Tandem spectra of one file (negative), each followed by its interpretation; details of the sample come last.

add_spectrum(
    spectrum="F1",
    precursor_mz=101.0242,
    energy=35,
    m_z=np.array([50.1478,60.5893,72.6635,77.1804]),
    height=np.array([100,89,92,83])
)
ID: Tentative composition C4H5O3-. Possibly formed in the source. Some main peaks are unassigned, so the spectrum may be mixed. The spectrum may be mixed. Retention 2.9 min.

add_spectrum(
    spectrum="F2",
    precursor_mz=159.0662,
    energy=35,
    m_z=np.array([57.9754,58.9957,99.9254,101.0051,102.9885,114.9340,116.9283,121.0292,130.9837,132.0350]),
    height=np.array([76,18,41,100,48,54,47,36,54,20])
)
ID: Tentative composition C7H11O4-. This scan alone may not settle the call. Some main peaks are unassigned, so the spectrum may be mixed. The spectrum may be mixed. Retention 2.9 min.

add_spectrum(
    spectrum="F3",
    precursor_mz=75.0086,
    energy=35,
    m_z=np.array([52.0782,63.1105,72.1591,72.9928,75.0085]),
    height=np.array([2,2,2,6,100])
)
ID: The ion is C2H3O3-. This scan alone may not settle the call. Retention 3.0 min.

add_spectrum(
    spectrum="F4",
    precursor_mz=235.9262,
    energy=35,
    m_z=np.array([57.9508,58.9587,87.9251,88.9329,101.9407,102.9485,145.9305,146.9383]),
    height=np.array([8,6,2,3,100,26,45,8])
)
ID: Reads as inorganic or metal-containing ion. Estimated probability 0.80. Retention 3.0 min.

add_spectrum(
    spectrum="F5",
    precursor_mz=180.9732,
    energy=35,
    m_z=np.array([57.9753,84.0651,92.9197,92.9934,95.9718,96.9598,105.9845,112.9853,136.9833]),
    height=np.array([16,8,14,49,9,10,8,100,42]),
    label=["","","","","","","","C2F3O2- loss of CHNaO2","C2HF3NaO2- loss of CO2"]
)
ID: Tentative composition C3HF3NaO4-. Another ion of the same compound would help confirm this. Estimated probability 0.84. The spectrum may be mixed. Retention 3.1 min.

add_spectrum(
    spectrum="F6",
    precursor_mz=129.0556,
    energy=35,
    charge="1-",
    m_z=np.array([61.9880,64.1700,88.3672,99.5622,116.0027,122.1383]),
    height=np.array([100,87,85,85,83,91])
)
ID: Tentative composition C6H9O3-. This scan alone may not settle the call. Some main peaks are unassigned, so the spectrum may be mixed. Retention 3.0 min.

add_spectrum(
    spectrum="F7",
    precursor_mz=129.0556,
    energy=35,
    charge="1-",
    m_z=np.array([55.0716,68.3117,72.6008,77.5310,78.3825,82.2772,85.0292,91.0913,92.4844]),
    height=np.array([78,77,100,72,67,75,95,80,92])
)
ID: Tentative composition C6H9O3-. Some main peaks are unassigned, so the spectrum may be mixed. Retention 2.9 min.

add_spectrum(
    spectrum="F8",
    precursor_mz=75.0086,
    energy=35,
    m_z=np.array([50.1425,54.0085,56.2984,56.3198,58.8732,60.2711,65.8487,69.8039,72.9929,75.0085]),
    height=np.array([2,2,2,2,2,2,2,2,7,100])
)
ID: The ion is C2H3O3-. This scan alone may not settle the call. Retention 3.0 min.

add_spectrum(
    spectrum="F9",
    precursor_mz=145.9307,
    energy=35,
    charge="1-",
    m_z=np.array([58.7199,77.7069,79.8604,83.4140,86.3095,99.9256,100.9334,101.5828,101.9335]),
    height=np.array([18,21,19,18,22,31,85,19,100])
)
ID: Reads as inorganic or metal-containing ion. Estimated probability 0.80. Retention 3.0 min.

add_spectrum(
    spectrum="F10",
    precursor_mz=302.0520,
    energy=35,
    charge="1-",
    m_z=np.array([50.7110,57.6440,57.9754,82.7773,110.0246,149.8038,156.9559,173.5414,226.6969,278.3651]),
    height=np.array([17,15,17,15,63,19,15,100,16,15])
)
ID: Tentative composition C11H12NO9-. This scan alone may not settle the call. Some main peaks are unassigned, so the spectrum may be mixed. Retention 3.1 min.

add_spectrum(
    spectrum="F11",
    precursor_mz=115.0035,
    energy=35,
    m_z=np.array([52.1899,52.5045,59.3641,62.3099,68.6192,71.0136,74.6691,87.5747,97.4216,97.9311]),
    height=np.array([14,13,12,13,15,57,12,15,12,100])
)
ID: [M-H]- of C4H4O4, probably Fumaric acid, O=C(O)C=CC(=O)O. Some main peaks are unassigned, so the spectrum may be mixed. Retention 3.0 min.

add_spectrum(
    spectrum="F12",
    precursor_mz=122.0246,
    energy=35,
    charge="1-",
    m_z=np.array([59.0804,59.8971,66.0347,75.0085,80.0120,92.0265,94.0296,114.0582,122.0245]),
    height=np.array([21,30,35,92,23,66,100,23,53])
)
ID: Tentative composition C6H4NO2-. This scan alone may not settle the call. Retention 2.9 min.

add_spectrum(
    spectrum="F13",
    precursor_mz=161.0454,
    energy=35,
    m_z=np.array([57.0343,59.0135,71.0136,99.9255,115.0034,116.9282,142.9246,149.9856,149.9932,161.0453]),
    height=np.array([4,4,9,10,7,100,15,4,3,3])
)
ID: Reads as inorganic or metal-containing ion. Estimated probability 0.80. The spectrum may be mixed. Retention 3.0 min.

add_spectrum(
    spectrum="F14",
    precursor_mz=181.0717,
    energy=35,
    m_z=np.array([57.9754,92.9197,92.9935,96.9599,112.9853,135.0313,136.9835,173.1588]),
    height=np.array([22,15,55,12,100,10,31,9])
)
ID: Tentative composition C6H13O6-. Some main peaks are unassigned, so the spectrum may be mixed. Retention 3.0 min.

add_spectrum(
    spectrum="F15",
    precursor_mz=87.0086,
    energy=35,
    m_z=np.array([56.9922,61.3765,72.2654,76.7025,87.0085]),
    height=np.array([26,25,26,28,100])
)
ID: Tentative composition C3H3O3-. Another ion of the same compound would help confirm this. Some main peaks are unassigned, so the spectrum may be mixed. Retention 3.1 min.

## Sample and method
Organism or sample type: Homo sapiens
MS platform: Thermo Fusion Tribrid Orbitrap
Clinical group: ulcerative colitis
Material: colon biopsy
Treatment: after FMT-AID
Sample metadata: chromatography: Reversed phase; ACQUITY UPLC CSH C18 (100 x 1 mm, 1.7 um); sample source: Biopsy; factor: Post-FMT
Dataset: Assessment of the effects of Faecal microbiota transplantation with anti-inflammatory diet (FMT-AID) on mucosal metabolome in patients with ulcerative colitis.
